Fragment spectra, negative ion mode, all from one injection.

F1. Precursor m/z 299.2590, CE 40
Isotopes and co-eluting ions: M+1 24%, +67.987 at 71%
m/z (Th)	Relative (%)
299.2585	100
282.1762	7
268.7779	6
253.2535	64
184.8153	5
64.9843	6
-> Best ion formula, uncertain: C18H35O3-. Confidence 0.52. tR 1.9 min.
Peak formulas, by exact mass: m/z 253.2535 C17H33O- (CH2O2 lost) | m/z 299.2585 precursor

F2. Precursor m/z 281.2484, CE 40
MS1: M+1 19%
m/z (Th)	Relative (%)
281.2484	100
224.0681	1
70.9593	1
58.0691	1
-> Best ion formula, uncertain: C18H33O2-. A better scan would help confirm this. tR 1.9 min.

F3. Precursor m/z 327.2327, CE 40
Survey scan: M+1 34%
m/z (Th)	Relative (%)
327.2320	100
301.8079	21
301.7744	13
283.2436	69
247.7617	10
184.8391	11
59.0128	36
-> Likely the lipid FA 22:6 (C22H32O2, [M-H]-). A better scan would help confirm this. Confidence 0.87. tR 1.9 min.
Peak formulas, by exact mass: m/z 59.0128 C2H3O2- | m/z 283.2436 C21H31- (CO2 lost) | m/z 327.2320 precursor

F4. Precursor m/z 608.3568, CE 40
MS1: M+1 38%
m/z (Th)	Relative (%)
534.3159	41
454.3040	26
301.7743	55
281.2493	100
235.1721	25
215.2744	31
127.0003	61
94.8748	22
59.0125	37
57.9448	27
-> The ion is C29H55NO10P-. A better scan would help confirm this. tR 1.9 min.

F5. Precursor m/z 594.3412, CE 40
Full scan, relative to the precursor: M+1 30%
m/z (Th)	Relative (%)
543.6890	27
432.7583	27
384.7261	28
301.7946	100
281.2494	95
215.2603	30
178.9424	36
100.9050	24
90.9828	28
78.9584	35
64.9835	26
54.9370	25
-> Best ion formula, uncertain: C28H53NO10P-. A better scan would help confirm this. Some main peaks are unassigned, so the spectrum may be mixed. tR 1.9 min.

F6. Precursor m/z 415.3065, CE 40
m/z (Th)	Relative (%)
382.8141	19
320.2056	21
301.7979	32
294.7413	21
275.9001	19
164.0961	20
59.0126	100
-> Best ion formula, uncertain: C23H43O6-. A better scan would help confirm this. Some main peaks are unassigned, so the spectrum may be mixed. tR 1.9 min.

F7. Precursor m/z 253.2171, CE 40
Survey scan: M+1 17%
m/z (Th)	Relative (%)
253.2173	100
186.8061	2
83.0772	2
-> Best ion formula, uncertain: C16H29O2-. A better scan would help confirm this. tR 1.9 min.

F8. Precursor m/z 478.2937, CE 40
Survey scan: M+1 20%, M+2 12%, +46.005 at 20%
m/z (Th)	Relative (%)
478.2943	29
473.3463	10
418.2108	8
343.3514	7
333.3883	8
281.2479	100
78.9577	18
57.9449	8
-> Likely the lipid LPE 18:1 (C23H46NO7P, [M-H]-). Confidence 0.72. tR 1.9 min.
Peak formulas, by exact mass: m/z 281.2479 C18H33O2- | m/z 478.2943 precursor

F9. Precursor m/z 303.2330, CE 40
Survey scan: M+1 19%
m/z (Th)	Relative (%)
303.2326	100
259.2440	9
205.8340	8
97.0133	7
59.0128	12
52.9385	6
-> Best ion formula, uncertain: C20H31O2-. tR 2.0 min.

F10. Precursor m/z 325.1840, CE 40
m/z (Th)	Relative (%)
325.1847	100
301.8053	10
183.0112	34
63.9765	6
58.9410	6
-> C18H29O3S-; most likely C18H30O3S as [M-H]-. No structure assigned. A better scan would help confirm this. Confidence 0.76. tR 2.0 min.
Ranked candidates for C18H30O3S [M-H]-: Dodecylbenzenesulfonic acid, CCCCCCCCCCCCc1ccc(S(=O)(=O)O)cc1 (21%) | 4-dodecan-3-ylbenzenesulfonic acid, CCCCCCCCCC(CC)c1ccc(S(=O)(=O)O)cc1 (9%) | 2-dodecylbenzenesulfonic acid, CCCCCCCCCCCCc1ccccc1S(=O)(=O)O (8%) | not listed (62%)
Peak formulas, by exact mass: m/z 183.0112 C8H7O3S- | m/z 325.1847 precursor

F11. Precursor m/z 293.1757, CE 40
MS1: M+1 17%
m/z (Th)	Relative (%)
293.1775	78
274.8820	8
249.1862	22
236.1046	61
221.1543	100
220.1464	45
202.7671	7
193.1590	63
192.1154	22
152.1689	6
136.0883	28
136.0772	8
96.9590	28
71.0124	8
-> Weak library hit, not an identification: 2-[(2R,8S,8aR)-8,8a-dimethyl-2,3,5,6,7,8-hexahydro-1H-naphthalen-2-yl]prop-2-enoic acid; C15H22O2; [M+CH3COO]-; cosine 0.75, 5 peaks. Ranked ion formulas (unconfirmed): C17H25O4- (score 0.81, explains 63%). Under C17H25O4-: main product ions: 249.1862 C16H25O2-, 221.1543 C14H21O2-, 193.1590 C13H21O-. Neutral losses: CO2 to 249.1862. tR 2.0 min.

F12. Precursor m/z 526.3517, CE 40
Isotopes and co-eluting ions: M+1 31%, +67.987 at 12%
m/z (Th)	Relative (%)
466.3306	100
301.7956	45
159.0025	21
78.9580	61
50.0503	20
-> A weak lead: LPC O-16:0, C24H52NO6P, [M+HCOO]-. A better scan would help confirm this. Confidence 0.52. tR 2.0 min.
Peak formulas, by exact mass: m/z 78.9580 O3P- | m/z 466.3306 C23H49NO6P- (C2H4O2 lost)

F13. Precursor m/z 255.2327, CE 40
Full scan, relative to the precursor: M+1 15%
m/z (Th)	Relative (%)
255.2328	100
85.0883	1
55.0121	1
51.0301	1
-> Best ion formula, uncertain: C16H31O2-. A better scan would help confirm this. tR 2.0 min.

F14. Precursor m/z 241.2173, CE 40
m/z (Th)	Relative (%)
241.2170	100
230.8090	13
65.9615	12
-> Best ion formula, uncertain: C15H29O2-. A better scan would help confirm this. tR 2.0 min.

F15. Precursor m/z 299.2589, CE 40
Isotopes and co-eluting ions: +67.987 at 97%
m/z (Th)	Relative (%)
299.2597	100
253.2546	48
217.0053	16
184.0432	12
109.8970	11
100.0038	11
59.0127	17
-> Best ion formula, uncertain: C18H35O3-. tR 2.0 min.

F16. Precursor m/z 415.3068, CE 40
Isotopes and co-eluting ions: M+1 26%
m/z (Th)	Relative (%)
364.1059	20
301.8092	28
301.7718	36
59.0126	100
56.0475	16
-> Best ion formula, uncertain: C23H43O6-. tR 2.0 min.

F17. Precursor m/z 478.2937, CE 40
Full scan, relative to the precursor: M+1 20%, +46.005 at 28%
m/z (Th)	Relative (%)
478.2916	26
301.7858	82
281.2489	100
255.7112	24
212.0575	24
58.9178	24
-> The ion is C23H45NO7P-. A better scan would help confirm this. tR 2.0 min.

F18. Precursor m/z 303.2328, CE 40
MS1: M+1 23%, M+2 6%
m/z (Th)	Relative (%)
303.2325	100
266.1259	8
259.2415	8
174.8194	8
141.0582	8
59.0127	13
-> The ion is C20H31O2-. A better scan would help confirm this. tR 2.0 min.

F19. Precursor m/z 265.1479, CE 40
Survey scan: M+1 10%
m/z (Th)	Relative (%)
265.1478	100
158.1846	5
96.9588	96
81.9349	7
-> Best ion formula, uncertain: C12H25O4S-. tR 2.0 min.

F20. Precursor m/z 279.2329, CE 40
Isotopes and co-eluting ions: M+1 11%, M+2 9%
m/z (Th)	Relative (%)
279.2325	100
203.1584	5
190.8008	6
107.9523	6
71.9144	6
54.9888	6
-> Best ion formula, uncertain: C18H31O2-. A better scan would help confirm this. tR 2.0 min.

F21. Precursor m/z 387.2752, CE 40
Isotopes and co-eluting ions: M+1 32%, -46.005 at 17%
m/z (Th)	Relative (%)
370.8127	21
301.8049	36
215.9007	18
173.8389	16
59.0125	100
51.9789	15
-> Best ion formula, uncertain: C21H39O6-. A better scan would help confirm this. Some main peaks are unassigned, so the spectrum may be mixed. tR 2.0 min.

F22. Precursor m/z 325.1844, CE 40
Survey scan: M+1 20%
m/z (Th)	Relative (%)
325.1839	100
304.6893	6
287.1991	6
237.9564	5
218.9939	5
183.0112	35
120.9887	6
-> [M-H]- of C18H30O3S; a weak lead is 4-dodecan-3-ylbenzenesulfonic acid, CCCCCCCCCC(CC)c1ccc(S(=O)(=O)O)cc1 or something close to it. A better scan would help confirm this. Confidence 0.50. tR 2.1 min.
Ranked candidates for C18H30O3S [M-H]-: 4-dodecan-3-ylbenzenesulfonic acid, CCCCCCCCCC(CC)c1ccc(S(=O)(=O)O)cc1 (22%) | Dodecylbenzenesulfonic acid, CCCCCCCCCCCCc1ccc(S(=O)(=O)O)cc1 (7%) | 4-dodecan-4-ylbenzenesulfonic acid, CCCCCCCCC(CCC)c1ccc(S(=O)(=O)O)cc1 (5%) | 4-dodecan-6-ylbenzenesulfonic acid, CCCCCCC(CCCCC)c1ccc(S(=O)(=O)O)cc1 (5%) | 4-dodecan-5-ylbenzenesulfonic acid, CCCCCCCC(CCCC)c1ccc(S(=O)(=O)O)cc1 (5%) | not listed (56%)
Peak formulas, by exact mass: m/z 183.0112 C8H7O3S- | m/z 325.1839 precursor

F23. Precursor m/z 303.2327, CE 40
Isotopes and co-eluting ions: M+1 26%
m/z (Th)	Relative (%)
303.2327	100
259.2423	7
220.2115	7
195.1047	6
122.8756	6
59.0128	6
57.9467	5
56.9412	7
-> The ion is C20H31O2-. A better scan would help confirm this. tR 2.1 min.

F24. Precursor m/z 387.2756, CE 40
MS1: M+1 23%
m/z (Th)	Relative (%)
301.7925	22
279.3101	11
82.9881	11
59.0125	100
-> Best ion formula, uncertain: C21H39O6-. tR 2.1 min.

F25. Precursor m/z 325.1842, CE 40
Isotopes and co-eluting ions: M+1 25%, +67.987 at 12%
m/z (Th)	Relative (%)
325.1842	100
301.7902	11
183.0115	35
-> [M-H]- of C18H30O3S; a weak lead is 4-dodecan-3-ylbenzenesulfonic acid, CCCCCCCCCC(CC)c1ccc(S(=O)(=O)O)cc1 or something close to it. A better scan would help confirm this. Confidence 0.50. tR 2.1 min.
Ranked candidates for C18H30O3S [M-H]-: 4-dodecan-3-ylbenzenesulfonic acid, CCCCCCCCCC(CC)c1ccc(S(=O)(=O)O)cc1 (22%) | Dodecylbenzenesulfonic acid, CCCCCCCCCCCCc1ccc(S(=O)(=O)O)cc1 (7%) | 4-dodecan-4-ylbenzenesulfonic acid, CCCCCCCCC(CCC)c1ccc(S(=O)(=O)O)cc1 (5%) | 4-dodecan-6-ylbenzenesulfonic acid, CCCCCCC(CCCCC)c1ccc(S(=O)(=O)O)cc1 (5%) | 4-dodecan-5-ylbenzenesulfonic acid, CCCCCCCC(CCCC)c1ccc(S(=O)(=O)O)cc1 (5%) | not listed (56%)
Peak formulas, by exact mass: m/z 183.0115 C8H7O3S- | m/z 325.1842 precursor

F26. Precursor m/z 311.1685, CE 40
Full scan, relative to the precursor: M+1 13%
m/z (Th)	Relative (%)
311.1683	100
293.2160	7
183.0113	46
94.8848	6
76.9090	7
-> C17H27O3S-; most likely C17H28O3S as [M-H]-. No structure assigned. A better scan would help confirm this. Confidence 0.93. tR 2.1 min.
Ranked candidates for C17H28O3S [M-H]-: 4-undecan-3-ylbenzenesulfonic acid, CCCCCCCCC(CC)c1ccc(S(=O)(=O)O)cc1 (12%) | 4-undecan-6-ylbenzenesulfonic acid, CCCCCC(CCCCC)c1ccc(S(=O)(=O)O)cc1 (10%) | C11-LAS, CCCCCCC(CCCC)c1ccc(S(=O)(=O)O)cc1 (6%) | 4-undecan-2-ylbenzenesulfonic acid, CCCCCCCCCC(C)c1ccc(S(=O)(=O)O)cc1 (6%) | not listed (66%)
Peak formulas, by exact mass: m/z 183.0113 C8H7O3S- | m/z 311.1683 precursor

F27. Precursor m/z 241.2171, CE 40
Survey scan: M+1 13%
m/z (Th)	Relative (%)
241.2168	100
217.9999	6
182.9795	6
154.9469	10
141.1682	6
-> Best ion formula, uncertain: C15H29O2-. A better scan would help confirm this. tR 2.1 min.

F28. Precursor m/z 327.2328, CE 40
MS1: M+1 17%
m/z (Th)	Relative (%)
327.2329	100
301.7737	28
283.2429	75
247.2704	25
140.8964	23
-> Best ion formula, uncertain: C22H31O2-. tR 2.1 min.

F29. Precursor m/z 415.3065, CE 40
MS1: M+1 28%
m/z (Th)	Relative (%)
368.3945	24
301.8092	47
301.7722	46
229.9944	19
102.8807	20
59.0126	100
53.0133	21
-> Best ion formula, uncertain: C23H43O6-. A better scan would help confirm this. Some main peaks are unassigned, so the spectrum may be mixed. tR 2.1 min.

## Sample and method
Organism: Homo sapiens; Rickettsia parkeri
Acquired on: Thermo Q Exactive HF hybrid Orbitrap
Time: 4 days
Treatment: Rickettsia parkeri infection
Material: A549 cells
Strain: A549
Project: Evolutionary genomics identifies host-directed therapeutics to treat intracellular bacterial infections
